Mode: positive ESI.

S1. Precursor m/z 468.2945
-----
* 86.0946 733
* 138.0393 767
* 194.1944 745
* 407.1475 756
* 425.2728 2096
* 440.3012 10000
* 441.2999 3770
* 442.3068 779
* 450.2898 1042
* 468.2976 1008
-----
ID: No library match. No formula scored well. Losses from the precursor: CO to 440.3012. It comes off at 10.0 min.

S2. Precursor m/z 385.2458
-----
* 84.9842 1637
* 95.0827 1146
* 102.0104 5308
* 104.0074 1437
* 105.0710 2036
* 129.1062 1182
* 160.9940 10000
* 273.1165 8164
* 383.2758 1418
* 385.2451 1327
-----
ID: Ion formula probably C19H37N4S2+. Some main peaks are unassigned, so the spectrum may be mixed. It comes off at 10.1 min.

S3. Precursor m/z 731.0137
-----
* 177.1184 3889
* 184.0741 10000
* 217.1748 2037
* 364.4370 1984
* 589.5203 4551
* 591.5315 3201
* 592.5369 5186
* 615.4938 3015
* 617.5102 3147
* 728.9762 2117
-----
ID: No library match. No formula scored well. It comes off at 10.8 min.

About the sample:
Species named by the depositors: Homo sapiens
Instrument: maXis
Study design: Cystic fibrosis bacterial and fungal isolates were grown in artificial sputum medium in plate format and profiled by LC-MS/MS. The design is a collection of isolates with blanks and mixed-culture controls, not a designed comparison.
Preparation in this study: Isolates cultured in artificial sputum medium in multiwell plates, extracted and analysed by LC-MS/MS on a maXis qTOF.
Medium: artificial sputum medium
Material: culture
Data set: CF Strains ASM Media
Accession: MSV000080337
